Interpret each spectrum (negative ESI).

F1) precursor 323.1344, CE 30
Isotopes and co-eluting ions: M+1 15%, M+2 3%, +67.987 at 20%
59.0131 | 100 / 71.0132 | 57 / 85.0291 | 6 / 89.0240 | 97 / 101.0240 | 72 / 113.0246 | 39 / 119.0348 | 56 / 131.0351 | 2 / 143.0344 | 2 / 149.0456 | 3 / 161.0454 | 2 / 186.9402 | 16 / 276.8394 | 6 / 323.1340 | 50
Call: Low-mass fragments fit 119.0348 C4H7O4-, 113.0246 C5H5O3-, 101.0240 C4H5O3-, 89.0240 C3H5O3-, 85.0291 C4H5O2-. Possible markers: 113.0246 (hexuronic acid or hexose fragment), 89.0240 (lactate). Retention 433 s.

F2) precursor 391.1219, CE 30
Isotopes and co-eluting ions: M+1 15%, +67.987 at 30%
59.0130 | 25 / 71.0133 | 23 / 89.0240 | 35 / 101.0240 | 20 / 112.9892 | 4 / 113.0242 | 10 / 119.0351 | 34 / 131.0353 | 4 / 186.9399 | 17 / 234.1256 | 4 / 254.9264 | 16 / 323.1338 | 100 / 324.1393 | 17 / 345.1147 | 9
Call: Low-mass fragments fit 119.0351 C4H7O4-, 113.0242 C5H5O3-, 101.0240 C4H5O3-, 89.0240 C3H5O3-, 71.0133 C3H3O2-. Possible markers: 89.0240 (lactate). Retention 434 s.

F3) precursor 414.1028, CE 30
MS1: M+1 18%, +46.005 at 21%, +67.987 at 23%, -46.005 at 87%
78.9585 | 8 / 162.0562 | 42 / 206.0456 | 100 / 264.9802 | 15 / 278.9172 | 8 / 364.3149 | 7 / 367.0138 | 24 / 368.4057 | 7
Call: Unassigned. Retention 434 s.

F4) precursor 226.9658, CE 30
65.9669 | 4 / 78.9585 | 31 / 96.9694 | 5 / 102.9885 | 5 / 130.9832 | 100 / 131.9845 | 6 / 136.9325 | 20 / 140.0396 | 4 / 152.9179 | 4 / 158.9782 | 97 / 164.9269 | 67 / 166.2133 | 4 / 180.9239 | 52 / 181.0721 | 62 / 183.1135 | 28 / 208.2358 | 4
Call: Reads as inorganic or metal-containing ion. Estimated probability 0.80. The spectrum may be mixed. Retention 434 s.

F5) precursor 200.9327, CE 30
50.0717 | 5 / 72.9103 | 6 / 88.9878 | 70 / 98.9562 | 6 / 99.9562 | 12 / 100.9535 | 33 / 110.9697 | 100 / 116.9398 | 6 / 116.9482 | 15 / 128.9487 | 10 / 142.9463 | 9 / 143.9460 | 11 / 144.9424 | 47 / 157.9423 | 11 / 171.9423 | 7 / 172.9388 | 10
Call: Reads as inorganic or metal-containing ion. Estimated probability 0.65. The spectrum may be mixed. Retention 434 s.

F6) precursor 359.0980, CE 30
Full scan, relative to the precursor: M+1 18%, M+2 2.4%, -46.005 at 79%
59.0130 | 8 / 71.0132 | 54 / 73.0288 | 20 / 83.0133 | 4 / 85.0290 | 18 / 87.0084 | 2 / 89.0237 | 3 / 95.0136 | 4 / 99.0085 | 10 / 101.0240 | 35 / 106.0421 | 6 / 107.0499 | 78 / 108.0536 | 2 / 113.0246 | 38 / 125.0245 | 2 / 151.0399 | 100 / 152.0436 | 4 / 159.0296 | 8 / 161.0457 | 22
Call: Low-mass fragments fit 161.0457 C6H9O5-, 159.0296 C6H7O5-, 113.0246 C5H5O3-, 107.0499 C7H7O-, 101.0240 C4H5O3-, 99.0085 C4H3O3-, 85.0290 C4H5O2-. Possible markers: 161.0457 (hexose fragment), 113.0246 (hexuronic acid or hexose fragment). Retention 437 s.

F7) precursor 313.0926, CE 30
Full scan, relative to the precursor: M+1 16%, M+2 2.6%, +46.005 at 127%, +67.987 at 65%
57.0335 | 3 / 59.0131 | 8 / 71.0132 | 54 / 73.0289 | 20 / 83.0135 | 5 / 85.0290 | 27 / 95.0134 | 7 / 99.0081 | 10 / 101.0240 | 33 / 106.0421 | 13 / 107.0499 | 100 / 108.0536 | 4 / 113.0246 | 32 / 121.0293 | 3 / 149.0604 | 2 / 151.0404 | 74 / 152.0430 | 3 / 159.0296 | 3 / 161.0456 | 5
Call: Low-mass fragments fit 161.0456 C6H9O5-, 113.0246 C5H5O3-, 107.0499 C7H7O-, 101.0240 C4H5O3-, 99.0081 C4H3O3-, 95.0134 C5H3O2-, 85.0290 C4H5O2-, 83.0135 C4H3O2-, 73.0289 C3H5O2-. Possible markers: 113.0246 (hexuronic acid or hexose fragment). Retention 437 s.

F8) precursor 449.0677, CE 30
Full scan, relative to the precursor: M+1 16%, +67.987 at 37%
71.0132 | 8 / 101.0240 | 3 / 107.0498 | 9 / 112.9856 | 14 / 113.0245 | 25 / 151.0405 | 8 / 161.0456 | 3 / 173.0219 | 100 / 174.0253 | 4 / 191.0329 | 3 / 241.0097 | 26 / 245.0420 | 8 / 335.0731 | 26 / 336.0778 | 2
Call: Low-mass fragments fit 113.0245 C5H5O3-, 107.0498 C7H7O-. Possible markers: 113.0245 (hexuronic acid or hexose fragment). Retention 438 s.

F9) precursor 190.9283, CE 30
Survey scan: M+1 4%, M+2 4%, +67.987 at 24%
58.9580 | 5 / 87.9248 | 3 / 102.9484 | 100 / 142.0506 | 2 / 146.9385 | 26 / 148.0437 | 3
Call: Reads as inorganic or metal-containing ion. Estimated probability 0.80. Retention 439 s.

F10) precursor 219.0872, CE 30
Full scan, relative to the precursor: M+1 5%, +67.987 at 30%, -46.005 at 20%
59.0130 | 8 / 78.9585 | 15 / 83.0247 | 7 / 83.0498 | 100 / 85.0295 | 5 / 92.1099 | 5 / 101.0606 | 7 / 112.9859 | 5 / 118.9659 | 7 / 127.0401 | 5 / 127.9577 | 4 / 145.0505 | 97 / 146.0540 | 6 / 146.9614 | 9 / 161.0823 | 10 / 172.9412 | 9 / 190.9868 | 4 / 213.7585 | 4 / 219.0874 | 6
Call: Low-mass fragments fit 145.0505 C6H9O4-, 101.0606 C5H9O2-, 83.0498 C5H7O-, 83.0247 C3H3N2O-. Retention 440 s.

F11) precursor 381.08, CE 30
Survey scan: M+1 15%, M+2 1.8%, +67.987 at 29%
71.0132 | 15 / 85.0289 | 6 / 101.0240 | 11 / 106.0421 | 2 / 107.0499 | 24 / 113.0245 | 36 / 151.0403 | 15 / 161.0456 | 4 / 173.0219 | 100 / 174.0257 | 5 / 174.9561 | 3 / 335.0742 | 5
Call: Low-mass fragments fit 113.0245 C5H5O3-, 107.0499 C7H7O-, 101.0240 C4H5O3-, 85.0289 C4H5O2-. Possible markers: 113.0245 (hexuronic acid or hexose fragment). Retention 440 s.

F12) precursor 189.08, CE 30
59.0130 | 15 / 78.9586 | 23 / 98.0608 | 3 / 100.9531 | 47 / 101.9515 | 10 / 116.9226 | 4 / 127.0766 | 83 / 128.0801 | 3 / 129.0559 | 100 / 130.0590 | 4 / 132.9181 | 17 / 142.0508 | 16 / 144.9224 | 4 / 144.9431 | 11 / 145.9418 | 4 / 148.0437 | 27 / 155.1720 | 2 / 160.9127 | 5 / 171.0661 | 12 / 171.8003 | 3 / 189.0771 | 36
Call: Unknown. Retention 441 s.

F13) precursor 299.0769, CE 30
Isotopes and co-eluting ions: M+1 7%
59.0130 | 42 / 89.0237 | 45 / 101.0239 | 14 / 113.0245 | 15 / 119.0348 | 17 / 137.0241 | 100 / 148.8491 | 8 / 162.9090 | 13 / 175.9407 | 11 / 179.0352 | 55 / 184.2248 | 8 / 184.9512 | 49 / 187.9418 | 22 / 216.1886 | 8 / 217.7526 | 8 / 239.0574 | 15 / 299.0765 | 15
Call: Low-mass fragments fit 119.0348 C4H7O4-, 113.0245 C5H5O3-, 101.0239 C4H5O3-. Retention 441 s.

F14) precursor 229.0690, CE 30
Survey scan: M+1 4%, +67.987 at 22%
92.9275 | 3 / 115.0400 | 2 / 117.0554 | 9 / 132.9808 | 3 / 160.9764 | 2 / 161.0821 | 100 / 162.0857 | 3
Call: Low-mass fragments fit 161.0821 C7H13O4-, 117.0554 C5H9O3-. Retention 441 s.

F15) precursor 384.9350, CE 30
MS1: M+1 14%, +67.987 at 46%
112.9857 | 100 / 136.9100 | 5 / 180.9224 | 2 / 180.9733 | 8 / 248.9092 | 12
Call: Likely salt cluster ion: C6O6F9Na2-. Estimated probability 0.94. Retention 443 s.

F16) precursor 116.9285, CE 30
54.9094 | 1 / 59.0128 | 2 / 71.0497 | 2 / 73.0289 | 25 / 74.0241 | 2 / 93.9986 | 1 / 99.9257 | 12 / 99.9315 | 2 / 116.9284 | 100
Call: No annotation. Retention 443 s.

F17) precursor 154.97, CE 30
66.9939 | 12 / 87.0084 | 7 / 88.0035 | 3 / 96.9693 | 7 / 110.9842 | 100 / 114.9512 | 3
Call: Reads as inorganic or metal-containing ion. Estimated probability 0.80. Retention 444 s.

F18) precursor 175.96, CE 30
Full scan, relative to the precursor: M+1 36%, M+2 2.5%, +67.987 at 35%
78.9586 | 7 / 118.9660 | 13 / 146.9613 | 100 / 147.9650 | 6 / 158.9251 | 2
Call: Reads as inorganic or metal-containing ion. Estimated probability 0.80. Retention 444 s.

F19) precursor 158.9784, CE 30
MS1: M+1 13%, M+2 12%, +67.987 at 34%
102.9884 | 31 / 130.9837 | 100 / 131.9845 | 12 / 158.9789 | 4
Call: Likely magnesium adduct ion: MgC3H3O6-. Estimated probability 0.86. Retention 446 s.

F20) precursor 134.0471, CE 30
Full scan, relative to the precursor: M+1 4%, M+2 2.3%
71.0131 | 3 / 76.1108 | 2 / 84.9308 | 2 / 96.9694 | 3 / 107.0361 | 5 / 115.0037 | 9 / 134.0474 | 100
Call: Low-mass fragments fit 107.0361 C4H3N4-. Retention 446 s.

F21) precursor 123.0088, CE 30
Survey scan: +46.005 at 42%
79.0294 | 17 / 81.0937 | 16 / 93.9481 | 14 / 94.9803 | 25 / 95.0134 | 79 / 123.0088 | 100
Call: Low-mass fragments fit 95.0134 C5H3O2-. Retention 447 s.

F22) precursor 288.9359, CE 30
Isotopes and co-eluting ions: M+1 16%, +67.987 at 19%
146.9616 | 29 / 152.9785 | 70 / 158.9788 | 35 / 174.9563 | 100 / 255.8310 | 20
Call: Reads as inorganic or metal-containing ion. Estimated probability 0.65. Retention 449 s.

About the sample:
Organism: Zea mays
Acquired on: Thermo Q Exactive Orbitrap
This injection: material: Maize kernel; time: 16 days after pollination; method: negative mode; treatment: control temperature (normal day / normal night); chromatography: Reversed phase; ACE Excel 2 C18-PFP (100 x 2.1mm, 2um)
Project: 2014 Biotron Experiment Metabolites
